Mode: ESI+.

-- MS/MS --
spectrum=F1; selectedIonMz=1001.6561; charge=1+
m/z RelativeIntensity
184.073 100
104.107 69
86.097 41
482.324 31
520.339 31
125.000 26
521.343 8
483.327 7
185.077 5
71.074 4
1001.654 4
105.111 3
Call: Fragments with one fitting formula: 104.107 C5H14NO+, 86.097 C5H12N+. Formula: undetermined. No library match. Observed at 173 s.

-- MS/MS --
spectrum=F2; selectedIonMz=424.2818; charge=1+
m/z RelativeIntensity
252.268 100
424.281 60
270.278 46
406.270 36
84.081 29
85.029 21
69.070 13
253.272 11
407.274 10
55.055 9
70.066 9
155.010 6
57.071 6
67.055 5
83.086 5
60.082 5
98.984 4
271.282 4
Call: Ion C20H43NO6P+, likely [M+H]+ of C20H42NO6P; structure open. Class: Glycerophospholipids. Estimated probability 0.87. Observed at 175 s.
Peaks: 55.055 C4H7+; 57.071 C4H9+; 60.082 C3H10N+; 67.055 C5H7+; 69.070 C5H9+; 70.066 C4H8N+; 83.086 C6H11+; 84.081 C5H10N+; 85.029 C4H5O2+; 98.984 H4O4P+; 155.010 C3H8O5P+; 252.268 C17H34N+; 424.281 C20H43NO6P+ (precursor)

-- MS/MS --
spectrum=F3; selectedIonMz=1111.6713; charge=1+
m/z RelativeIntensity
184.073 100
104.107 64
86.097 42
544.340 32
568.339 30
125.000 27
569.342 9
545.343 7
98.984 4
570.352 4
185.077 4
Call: Fragments with one fitting formula: 104.107 C5H14NO+, 86.097 C5H12N+. Formula: undetermined. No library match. Observed at 174 s.

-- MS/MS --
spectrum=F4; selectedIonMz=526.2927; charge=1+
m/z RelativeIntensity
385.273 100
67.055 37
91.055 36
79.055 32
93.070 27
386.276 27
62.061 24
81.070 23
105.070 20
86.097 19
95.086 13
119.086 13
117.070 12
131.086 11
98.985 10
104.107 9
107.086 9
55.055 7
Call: Ion formula C27H45NO7P+; adduct and structure open. Class: Glycerophospholipids. Estimated probability 1.00. Observed at 173 s.
Peaks: 55.055 C4H7+; 62.061 C2H8NO+; 67.055 C5H7+; 79.055 C6H7+; 81.070 C6H9+; 86.097 C5H12N+; 91.055 C7H7+; 93.070 C7H9+; 95.086 C7H11+; 98.985 H4O4P+; 104.107 C5H14NO+; 105.070 C8H9+; 107.086 C8H11+; 117.070 C9H9+; 119.086 C9H11+; 131.086 C10H11+

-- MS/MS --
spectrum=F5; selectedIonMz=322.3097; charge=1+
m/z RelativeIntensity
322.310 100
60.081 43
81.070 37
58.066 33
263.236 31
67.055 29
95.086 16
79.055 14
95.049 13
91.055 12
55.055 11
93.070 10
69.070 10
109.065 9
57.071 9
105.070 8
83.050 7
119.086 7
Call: Best ion formula, uncertain: C21H40NO+. Estimated probability 0.78. Observed at 177 s.
Peaks: 55.055 C4H7+; 57.071 C4H9+; 58.066 C3H8N+; 60.081 C3H10N+; 67.055 C5H7+; 69.070 C5H9+; 79.055 C6H7+; 81.070 C6H9+; 83.050 C5H7O+; 91.055 C7H7+; 93.070 C7H9+; 95.049 C6H7O+; 95.086 C7H11+; 105.070 C8H9+; 109.065 C7H9O+; 119.086 C9H11+; 263.236 C18H31O+ (C3H9N lost); 322.310 C21H40NO+ (precursor)

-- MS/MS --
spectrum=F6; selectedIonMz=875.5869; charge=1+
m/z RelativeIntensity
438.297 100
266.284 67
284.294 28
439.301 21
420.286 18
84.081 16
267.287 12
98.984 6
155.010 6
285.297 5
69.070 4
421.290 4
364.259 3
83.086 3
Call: Best ion formula, uncertain: C42H89N2O12P2+. Estimated probability 0.58. Observed at 179 s.
Peaks: 69.070 C5H9+; 84.081 C5H10N+; 98.984 H4O4P+; 155.010 C3H8O5P+; 266.284 C18H36N+; 284.294 C18H38NO+; 420.286 C25H40O5+•; 438.297 C21H45NO6P+

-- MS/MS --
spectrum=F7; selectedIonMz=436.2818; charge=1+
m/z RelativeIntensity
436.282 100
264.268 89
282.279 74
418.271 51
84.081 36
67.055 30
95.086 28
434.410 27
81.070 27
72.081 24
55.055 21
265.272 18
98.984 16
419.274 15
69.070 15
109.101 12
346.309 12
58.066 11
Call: Probably LPE O-16:2, C21H42NO6P, as [M+H]+. Estimated probability 0.74. Observed at 174 s.
Peaks: 55.055 C4H7+; 58.066 C3H8N+; 67.055 C5H7+; 69.070 C5H9+; 72.081 C4H10N+; 81.070 C6H9+; 84.081 C5H10N+; 95.086 C7H11+; 98.984 H4O4P+; 109.101 C8H13+; 264.268 C18H34N+; 282.279 C18H36NO+; 436.282 C21H43NO6P+ (precursor)

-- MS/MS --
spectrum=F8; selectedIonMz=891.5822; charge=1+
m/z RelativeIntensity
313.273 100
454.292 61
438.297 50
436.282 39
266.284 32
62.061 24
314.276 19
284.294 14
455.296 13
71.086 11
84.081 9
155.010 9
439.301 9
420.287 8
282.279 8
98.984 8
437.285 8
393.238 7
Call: Fragments with one fitting formula: 84.081 C5H10N+, 71.086 C5H11+, 62.061 C2H8NO+. Formula: undetermined. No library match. Observed at 178 s.

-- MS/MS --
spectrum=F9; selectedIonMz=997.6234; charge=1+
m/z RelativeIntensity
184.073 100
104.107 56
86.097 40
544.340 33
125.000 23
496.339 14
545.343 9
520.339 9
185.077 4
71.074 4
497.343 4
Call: Fragments with one fitting formula: 104.107 C5H14NO+, 86.097 C5H12N+. Formula: undetermined. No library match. Observed at 175 s.

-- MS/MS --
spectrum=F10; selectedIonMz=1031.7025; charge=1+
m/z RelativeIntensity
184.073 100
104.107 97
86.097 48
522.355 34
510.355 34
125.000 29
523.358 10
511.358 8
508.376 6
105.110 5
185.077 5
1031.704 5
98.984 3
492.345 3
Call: Fragments with one fitting formula: 104.107 C5H14NO+, 86.097 C5H12N+. Formula: undetermined. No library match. Observed at 180 s.

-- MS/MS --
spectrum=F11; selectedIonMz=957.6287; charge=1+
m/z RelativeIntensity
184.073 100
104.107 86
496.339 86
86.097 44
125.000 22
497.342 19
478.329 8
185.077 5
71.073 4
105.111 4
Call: Fragments with one fitting formula: 104.107 C5H14NO+, 86.097 C5H12N+. Formula: undetermined. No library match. Observed at 176 s.

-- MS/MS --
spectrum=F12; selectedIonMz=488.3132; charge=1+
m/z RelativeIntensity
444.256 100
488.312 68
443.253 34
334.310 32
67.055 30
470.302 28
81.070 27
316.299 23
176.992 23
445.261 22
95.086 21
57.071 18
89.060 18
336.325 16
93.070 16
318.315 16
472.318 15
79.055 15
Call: Best ion formula, uncertain: C23H48NNaO6P+. Another ion of the same compound would help confirm this. Estimated probability 0.72. Observed at 180 s.
Peaks: 57.071 C4H9+; 67.055 C5H7+; 79.055 C6H7+; 81.070 C6H9+; 93.070 C7H9+; 95.086 C7H11+; 176.992 C3H7NaO5P+; 316.299 C20H39NNa+; 334.310 C20H41NNaO+; 336.325 C20H43NNaO+; 443.253 C21H41NaO6P+ (C2H7N lost); 470.302 C23H46NNaO5P+ (H2O lost); 488.312 C23H48NNaO6P+ (precursor)

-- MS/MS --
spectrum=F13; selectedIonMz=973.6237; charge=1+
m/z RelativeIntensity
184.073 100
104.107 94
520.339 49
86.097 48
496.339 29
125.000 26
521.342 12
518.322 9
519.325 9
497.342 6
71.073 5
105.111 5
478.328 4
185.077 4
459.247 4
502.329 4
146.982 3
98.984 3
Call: Fragments with one fitting formula: 104.107 C5H14NO+, 86.097 C5H12N+. Formula: undetermined. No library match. Observed at 175 s.

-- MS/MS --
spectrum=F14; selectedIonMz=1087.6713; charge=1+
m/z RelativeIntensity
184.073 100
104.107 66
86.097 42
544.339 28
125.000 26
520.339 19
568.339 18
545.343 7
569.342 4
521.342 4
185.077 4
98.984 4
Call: Best ion formula, uncertain: C56H101N2O14P2+. Estimated probability 0.59. Observed at 174 s.
Peaks: 86.097 C5H12N+; 98.984 H4O4P+; 104.107 C5H14NO+; 125.000 C2H6O4P+; 184.073 C5H15NO4P+

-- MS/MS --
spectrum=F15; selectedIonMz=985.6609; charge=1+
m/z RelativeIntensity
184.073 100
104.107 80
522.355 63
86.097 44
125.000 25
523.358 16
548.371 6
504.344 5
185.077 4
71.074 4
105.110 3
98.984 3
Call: Fragments with one fitting formula: 104.107 C5H14NO+, 86.097 C5H12N+. Formula: undetermined. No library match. Observed at 180 s.

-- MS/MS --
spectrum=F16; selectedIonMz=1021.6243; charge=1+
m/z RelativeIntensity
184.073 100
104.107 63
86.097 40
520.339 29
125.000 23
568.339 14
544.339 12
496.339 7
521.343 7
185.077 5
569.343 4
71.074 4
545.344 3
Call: Fragments with one fitting formula: 104.107 C5H14NO+, 86.097 C5H12N+. Formula: undetermined. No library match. Observed at 174 s.

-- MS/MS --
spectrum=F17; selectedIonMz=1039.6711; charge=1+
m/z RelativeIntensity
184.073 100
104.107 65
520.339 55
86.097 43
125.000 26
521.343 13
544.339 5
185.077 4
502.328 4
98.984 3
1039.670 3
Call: Best ion formula, uncertain: C52H101N2O14P2+. Class: Glycerophospholipids. Estimated probability 0.84. Observed at 174 s.
Peaks: 86.097 C5H12N+; 104.107 C5H14NO+; 125.000 C2H6O4P+; 184.073 C5H15NO4P+; 1039.670 C52H101N2O14P2+ (precursor)

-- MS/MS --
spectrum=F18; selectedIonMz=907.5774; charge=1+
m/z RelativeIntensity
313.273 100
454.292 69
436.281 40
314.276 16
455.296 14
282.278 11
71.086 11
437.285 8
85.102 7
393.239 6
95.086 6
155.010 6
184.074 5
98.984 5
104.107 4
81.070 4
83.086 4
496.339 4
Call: Ion formula C42H89N2O14P2+; adduct and structure open. Class: Glycerophospholipids. Estimated probability 0.99. Observed at 176 s.
Peaks: 71.086 C5H11+; 85.102 C6H13+; 95.086 C7H11+; 98.984 H4O4P+; 104.107 C5H14NO+; 184.074 C5H15NO4P+; 282.278 C18H36NO+; 393.239 C21H33N2O5+; 436.281 C21H43NO6P+

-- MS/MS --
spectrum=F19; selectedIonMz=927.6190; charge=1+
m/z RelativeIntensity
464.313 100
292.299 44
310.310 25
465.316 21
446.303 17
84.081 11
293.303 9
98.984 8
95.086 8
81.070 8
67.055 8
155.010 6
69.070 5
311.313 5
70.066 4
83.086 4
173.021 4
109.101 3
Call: Best ion formula, uncertain: C46H93N2O12P2+. Estimated probability 0.53. Observed at 180 s.
Peaks: 67.055 C5H7+; 69.070 C5H9+; 81.070 C6H9+; 84.081 C5H10N+; 95.086 C7H11+; 98.984 H4O4P+; 155.010 C3H8O5P+; 292.299 C20H38N+; 310.310 C20H40NO+; 446.303 C23H45NO5P+; 464.313 C23H47NO6P+

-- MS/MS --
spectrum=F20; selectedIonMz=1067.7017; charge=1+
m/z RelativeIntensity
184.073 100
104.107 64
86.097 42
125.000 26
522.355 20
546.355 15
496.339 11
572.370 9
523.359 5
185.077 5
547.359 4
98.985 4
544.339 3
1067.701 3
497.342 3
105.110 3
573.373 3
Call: A weak lead: LPC 19:2, C27H52NO7P, [2M+H]+. Another ion of the same compound would help confirm this. Estimated probability 0.72. Observed at 178 s.
Peaks: 86.097 C5H12N+; 104.107 C5H14NO+; 125.000 C2H6O4P+; 184.073 C5H15NO4P+; 1067.701 C54H105N2O14P2+ (precursor)

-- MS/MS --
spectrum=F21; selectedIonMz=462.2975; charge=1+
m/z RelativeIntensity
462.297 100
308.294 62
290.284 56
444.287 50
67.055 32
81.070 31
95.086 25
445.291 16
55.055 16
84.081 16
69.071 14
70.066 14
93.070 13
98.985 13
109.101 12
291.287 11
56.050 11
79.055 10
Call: Ion formula C23H45NO6P+; adduct and structure open. Class: Glycerophospholipids. Estimated probability 0.96. Observed at 176 s.
Peaks: 55.055 C4H7+; 56.050 C3H6N+; 67.055 C5H7+; 69.071 C5H9+; 70.066 C4H8N+; 79.055 C6H7+; 81.070 C6H9+; 84.081 C5H10N+; 93.070 C7H9+; 95.086 C7H11+; 98.985 H4O4P+; 109.101 C8H13+; 290.284 C20H36N+; 444.287 C23H43NO5P+ (H2O lost); 462.297 C23H45NO6P+ (precursor)

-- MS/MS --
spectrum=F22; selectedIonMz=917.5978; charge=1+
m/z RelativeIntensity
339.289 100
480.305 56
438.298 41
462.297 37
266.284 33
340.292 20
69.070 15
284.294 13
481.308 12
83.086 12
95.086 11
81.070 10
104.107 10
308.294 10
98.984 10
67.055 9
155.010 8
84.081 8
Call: Best ion formula, uncertain: C44H91N2O13P2+. Another ion of the same compound would help confirm this. Estimated probability 0.65. Observed at 178 s.
Peaks: 67.055 C5H7+; 69.070 C5H9+; 81.070 C6H9+; 83.086 C6H11+; 84.081 C5H10N+; 95.086 C7H11+; 98.984 H4O4P+; 104.107 C5H14NO+; 155.010 C3H8O5P+; 266.284 C18H36N+; 284.294 C18H38NO+; 308.294 C20H38NO+; 339.289 C21H39O3+; 438.298 C21H45NO6P+; 462.297 C23H45NO6P+

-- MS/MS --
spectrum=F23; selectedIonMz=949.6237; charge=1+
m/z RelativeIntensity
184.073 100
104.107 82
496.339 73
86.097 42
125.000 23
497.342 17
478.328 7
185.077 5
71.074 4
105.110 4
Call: Fragments with one fitting formula: 104.107 C5H14NO+, 86.097 C5H12N+. Formula: undetermined. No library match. Observed at 175 s.

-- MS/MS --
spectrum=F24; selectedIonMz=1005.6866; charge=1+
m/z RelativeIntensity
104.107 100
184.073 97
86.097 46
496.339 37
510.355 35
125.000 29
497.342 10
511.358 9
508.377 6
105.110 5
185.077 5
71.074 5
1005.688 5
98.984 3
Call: Fragments with one fitting formula: 104.107 C5H14NO+, 86.097 C5H12N+. Formula: undetermined. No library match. Observed at 179 s.

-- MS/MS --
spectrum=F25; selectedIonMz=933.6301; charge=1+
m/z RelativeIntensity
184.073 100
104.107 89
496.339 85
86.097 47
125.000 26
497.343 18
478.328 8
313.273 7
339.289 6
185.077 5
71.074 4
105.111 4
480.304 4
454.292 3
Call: Fragments with one fitting formula: 104.107 C5H14NO+, 86.097 C5H12N+. Formula: undetermined. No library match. Observed at 177 s.

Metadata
Organism or sample type: Mus musculus
Acquired on: Q Exactive Plus
Treatment: benznidazole
Time: 10 days of treatment
Health: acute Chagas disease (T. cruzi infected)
Material: large intestine tissue
Intestine segment position: B
Project: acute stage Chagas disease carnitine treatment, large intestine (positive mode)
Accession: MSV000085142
